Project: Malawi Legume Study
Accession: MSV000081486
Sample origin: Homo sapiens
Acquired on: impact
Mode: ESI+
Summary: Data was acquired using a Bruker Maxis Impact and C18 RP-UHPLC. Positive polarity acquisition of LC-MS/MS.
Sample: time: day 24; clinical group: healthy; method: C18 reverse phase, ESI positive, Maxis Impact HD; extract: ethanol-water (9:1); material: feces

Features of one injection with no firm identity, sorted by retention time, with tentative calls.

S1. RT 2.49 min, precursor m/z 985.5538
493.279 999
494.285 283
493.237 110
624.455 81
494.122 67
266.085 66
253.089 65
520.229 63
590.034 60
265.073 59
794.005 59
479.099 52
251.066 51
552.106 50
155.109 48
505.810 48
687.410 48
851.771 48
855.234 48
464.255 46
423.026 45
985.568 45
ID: Best ion formula, uncertain: C56H73N8O8+. Another ion of the same compound would help confirm this.

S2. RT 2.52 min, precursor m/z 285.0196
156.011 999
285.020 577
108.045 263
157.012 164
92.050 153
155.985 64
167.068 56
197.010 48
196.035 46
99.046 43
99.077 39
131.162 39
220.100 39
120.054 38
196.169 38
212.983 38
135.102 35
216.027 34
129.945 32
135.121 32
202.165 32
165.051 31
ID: Likely Sulfachloropyridazine, Nc1ccc(S(=O)(=O)Nc2ccc(Cl)nn2)cc1 (C10H9ClN4O2S, [M+H]+). This scan alone may not settle the call.
Peaks:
  285.020 C10H10ClN4O2S+ precursor
  197.010 C8H6ClN2O2+
  156.011 C6H6NO2S+ (piece *S(=O)(=O)c1ccc(N)cc1)
  155.985 C6H3ClNO2+
  108.045 C6H6NO+
  92.050 C6H6N+ (piece *c1ccc(N)cc1)
Ranked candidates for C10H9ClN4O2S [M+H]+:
  Sulfachloropyridazine, Nc1ccc(S(=O)(=O)Nc2ccc(Cl)nn2)cc1, p=0.77
  Sulfaclozine, Nc1ccc(S(=O)(=O)Nc2cncc(Cl)n2)cc1, p=0.10
  none of these, p=0.13

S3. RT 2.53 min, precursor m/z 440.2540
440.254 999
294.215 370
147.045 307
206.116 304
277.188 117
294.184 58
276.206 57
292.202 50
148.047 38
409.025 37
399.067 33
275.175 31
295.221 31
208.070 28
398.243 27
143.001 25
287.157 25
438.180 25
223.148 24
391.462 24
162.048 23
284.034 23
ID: C25H34N3O4+; most likely C25H33N3O4 as [M+H]+. No structure assigned. This scan alone may not settle the call.
Peaks:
  440.254 C25H34N3O4+ precursor
  398.243 C23H32N3O3+
  294.184 C20H24NO+
  292.202 C16H26N3O2+
  276.206 C16H26N3O+
  275.175 C16H23N2O2+
  223.148 C17H19+
  208.070 C9H10N3O3+
  206.116 C12H16NO2+
  147.045 C9H7O2+
Ranked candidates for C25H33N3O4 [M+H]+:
  O=C(C=Cc1ccc(O)cc1)NCCCCNCCCNC(=O)CCc1ccc(O)cc1 (in silico), p=0.20
  none of these, p=0.80

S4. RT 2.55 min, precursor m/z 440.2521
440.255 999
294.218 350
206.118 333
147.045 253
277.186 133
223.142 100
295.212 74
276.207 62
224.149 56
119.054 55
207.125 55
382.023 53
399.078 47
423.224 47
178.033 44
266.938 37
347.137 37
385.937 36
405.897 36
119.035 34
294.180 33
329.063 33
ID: C25H34N3O4+; most likely C25H33N3O4 as [M+H]+. No structure assigned.
Peaks:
  440.255 C25H34N3O4+ precursor
  294.218 C16H28N3O2+
  294.180 C15H24N3O3+
  276.207 C16H26N3O+
  206.118 C12H16NO2+
  147.045 C9H7O2+
  119.035 C4H7O4+
Ranked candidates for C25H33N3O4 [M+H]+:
  O=C(C=Cc1ccc(O)cc1)NCCCCNCCCNC(=O)CCc1ccc(O)cc1 (in silico), p=0.20
  none of these, p=0.80

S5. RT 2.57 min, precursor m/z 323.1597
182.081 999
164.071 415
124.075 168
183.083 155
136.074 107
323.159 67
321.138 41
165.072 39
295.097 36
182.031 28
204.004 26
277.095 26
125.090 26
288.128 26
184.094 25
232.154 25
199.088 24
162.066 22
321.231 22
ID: Best ion formula, uncertain: C16H23N2O5+.
Peaks:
  323.159 C16H23N2O5+ precursor
  182.081 C9H12NO3+
  164.071 C9H10NO2+
  124.075 C7H10NO+

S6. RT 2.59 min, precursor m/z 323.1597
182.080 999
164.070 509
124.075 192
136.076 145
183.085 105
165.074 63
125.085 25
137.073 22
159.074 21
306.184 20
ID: Best ion formula, uncertain: C16H23N2O5+.
Peaks:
  182.080 C9H12NO3+
  164.070 C9H10NO2+
  136.076 C8H10NO+
  124.075 C7H10NO+

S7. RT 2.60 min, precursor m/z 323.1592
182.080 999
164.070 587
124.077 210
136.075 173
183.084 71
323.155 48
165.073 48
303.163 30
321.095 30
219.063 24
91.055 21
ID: Best ion formula, uncertain: C16H23N2O5+.
Peaks:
  182.080 C9H12NO3+
  164.070 C9H10NO2+
  136.075 C8H10NO+
  124.077 C7H10NO+

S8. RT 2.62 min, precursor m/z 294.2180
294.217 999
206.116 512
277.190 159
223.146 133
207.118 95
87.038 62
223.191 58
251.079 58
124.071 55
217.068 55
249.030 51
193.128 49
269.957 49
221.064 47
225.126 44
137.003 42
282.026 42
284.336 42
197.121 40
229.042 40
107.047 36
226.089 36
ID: C16H28N3O2+; most likely C16H27N3O2 as [M+H]+. No structure assigned.

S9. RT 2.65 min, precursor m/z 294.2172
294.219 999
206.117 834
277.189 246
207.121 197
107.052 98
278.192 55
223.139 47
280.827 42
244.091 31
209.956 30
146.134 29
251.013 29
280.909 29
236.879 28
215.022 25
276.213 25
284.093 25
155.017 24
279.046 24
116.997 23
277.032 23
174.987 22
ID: C16H28N3O2+; most likely C16H27N3O2 as [M+H]+. No structure assigned. This scan alone may not settle the call.
Peaks:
  294.219 C16H28N3O2+ precursor
  206.117 C12H16NO2+

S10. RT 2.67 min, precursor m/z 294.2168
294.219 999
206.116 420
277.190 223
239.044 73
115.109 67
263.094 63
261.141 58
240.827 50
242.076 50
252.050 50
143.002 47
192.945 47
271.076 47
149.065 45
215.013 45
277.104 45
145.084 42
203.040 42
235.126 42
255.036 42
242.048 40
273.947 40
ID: Composition C16H28N3O2+; not identified further. This scan alone may not settle the call.

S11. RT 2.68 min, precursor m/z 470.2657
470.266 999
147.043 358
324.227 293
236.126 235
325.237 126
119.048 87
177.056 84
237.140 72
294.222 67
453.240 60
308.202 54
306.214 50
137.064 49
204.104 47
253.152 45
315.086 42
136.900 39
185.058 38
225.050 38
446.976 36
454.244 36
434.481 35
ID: Best ion formula, uncertain: C26H36N3O5+. This scan alone may not settle the call.
Peaks:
  470.266 C26H36N3O5+ precursor
  453.240 C26H33N2O5+
  324.227 C17H30N3O3+
  308.202 C21H26NO+
  294.222 C21H28N+
  237.140 C16H17N2+
  236.126 C8H18N3O5+
  225.050 C9H9N2O5+
  177.056 C10H9O3+

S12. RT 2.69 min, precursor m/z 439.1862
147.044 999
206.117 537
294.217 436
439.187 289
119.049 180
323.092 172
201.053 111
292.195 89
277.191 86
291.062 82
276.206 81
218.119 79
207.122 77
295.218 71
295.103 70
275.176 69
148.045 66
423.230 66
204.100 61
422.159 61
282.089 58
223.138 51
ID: Best ion formula, uncertain: C24H27N2O6+. This scan alone may not settle the call.
Peaks:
  439.187 C24H27N2O6+ precursor
  422.159 C24H24NO6+
  323.092 C19H15O5+
  291.062 C13H11N2O6+
  275.176 C16H23N2O2+
  218.119 C13H16NO2+
  206.117 C12H16NO2+
  204.100 C12H14NO2+
  201.053 C12H9O3+
  147.044 C9H7O2+
  119.049 C8H7O+

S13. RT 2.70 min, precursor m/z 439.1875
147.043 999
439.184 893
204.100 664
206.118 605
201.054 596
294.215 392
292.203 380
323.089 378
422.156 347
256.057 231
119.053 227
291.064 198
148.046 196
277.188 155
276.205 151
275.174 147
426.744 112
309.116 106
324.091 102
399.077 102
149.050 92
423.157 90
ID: Best ion formula, uncertain: C24H27N2O6+. This scan alone may not settle the call.
Peaks:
  439.184 C24H27N2O6+ precursor
  323.089 C19H15O5+
  291.064 C18H11O4+
  275.174 C16H23N2O2+
  206.118 C12H16NO2+
  201.054 C12H9O3+
  147.043 C9H7O2+

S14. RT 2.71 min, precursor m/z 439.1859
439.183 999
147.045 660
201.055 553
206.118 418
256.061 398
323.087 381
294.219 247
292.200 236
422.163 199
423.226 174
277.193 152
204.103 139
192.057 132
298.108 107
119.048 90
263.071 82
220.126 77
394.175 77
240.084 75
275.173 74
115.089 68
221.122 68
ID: Best ion formula, uncertain: C24H27N2O6+. This scan alone may not settle the call.
Peaks:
  439.183 C24H27N2O6+ precursor
  422.163 C24H24NO6+
  298.108 C17H16NO4+
  263.071 C17H11O3+
  256.061 C14H10NO4+
  206.118 C12H16NO2+
  204.103 C12H14NO2+
  201.055 C12H9O3+
  147.045 C9H7O2+
  119.048 C8H7O+

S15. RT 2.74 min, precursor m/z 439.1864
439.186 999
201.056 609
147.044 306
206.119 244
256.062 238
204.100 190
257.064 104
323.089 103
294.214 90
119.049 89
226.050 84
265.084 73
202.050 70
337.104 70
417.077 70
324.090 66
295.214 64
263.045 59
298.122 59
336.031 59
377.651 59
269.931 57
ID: C24H27N2O6+; most likely C24H26N2O6 as [M+H]+. No structure assigned. This scan alone may not settle the call.
Peaks:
  439.186 C24H27N2O6+ precursor
  337.104 C20H17O5+
  323.089 C19H15O5+
  298.122 C21H16NO+
  265.084 C12H13N2O5+
  256.062 C14H10NO4+
  226.050 C13H8NO3+
  206.119 C12H16NO2+
  202.050 C11H8NO3+
  201.056 C12H9O3+
  147.044 C9H7O2+
  119.049 C8H7O+

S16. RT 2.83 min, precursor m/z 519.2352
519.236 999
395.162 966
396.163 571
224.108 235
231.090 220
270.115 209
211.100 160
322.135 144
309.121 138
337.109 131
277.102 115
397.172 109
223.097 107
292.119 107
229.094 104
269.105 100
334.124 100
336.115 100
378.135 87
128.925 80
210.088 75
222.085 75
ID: Formula: undetermined. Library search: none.

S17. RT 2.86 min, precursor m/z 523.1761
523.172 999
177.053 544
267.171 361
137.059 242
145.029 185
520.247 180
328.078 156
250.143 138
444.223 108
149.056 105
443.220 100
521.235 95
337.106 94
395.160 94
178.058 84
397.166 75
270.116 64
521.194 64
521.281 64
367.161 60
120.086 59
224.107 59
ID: C24H31N2O9S+; most likely C24H30N2O9S as [M+H]+. No structure assigned. Class: Cinnamic acids and derivatives. This scan alone may not settle the call.
Peaks:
  523.172 C24H31N2O9S+ precursor
  443.220 C24H31N2O6+
  395.160 C22H23N2O5+
  328.078 C21H14NOS+
  270.116 C13H20NO3S+
  267.171 C14H23N2O3+
  250.143 C14H20NO3+
  224.107 C15H14NO+
  149.056 C4H9N2O4+
  145.029 C9H5O2+
  137.059 C8H9O2+
Ranked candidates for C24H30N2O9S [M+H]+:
  COc1cc(CCC(=O)NCCCCNC(=O)C=Cc2ccc(OS(=O)(=O)O)c(OC)c2)ccc1O (in silico), p=0.15
  none of these, p=0.85

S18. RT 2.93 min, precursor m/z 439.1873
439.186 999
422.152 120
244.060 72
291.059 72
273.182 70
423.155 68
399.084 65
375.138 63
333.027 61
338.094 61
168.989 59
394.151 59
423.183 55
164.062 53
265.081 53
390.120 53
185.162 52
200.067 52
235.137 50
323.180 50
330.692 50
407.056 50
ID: Best ion formula, uncertain: C24H27N2O6+. This scan alone may not settle the call.

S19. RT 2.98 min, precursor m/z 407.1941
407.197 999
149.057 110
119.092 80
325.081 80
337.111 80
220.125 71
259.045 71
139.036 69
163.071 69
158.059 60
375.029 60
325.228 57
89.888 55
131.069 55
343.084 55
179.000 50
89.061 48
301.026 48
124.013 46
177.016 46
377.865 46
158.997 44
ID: Best ion formula, uncertain: C22H28N2NaO4+. Another ion of the same compound would help confirm this.

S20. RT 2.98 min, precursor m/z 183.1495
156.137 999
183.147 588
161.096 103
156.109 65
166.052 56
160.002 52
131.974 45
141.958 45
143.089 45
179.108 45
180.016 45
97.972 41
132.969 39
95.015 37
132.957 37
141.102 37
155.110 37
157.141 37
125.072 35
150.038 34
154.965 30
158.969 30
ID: Precursor loses HCN to 156.137. Formula candidates: C10H19N2O+ 0.10. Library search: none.

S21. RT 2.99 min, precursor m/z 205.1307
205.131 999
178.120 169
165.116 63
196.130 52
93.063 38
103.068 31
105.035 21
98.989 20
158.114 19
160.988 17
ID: Best ion formula, uncertain: C10H18N2NaO+. This scan alone may not settle the call.
Peaks:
  205.131 C10H18N2NaO+ precursor
  178.120 C9H17NNaO+

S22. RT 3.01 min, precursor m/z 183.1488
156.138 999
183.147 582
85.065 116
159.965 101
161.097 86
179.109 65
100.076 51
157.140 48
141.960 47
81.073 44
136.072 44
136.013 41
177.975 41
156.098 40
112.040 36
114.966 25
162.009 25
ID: Precursor loses HCN to 156.138. Formula candidates: C10H19N2O+ 0.14. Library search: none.
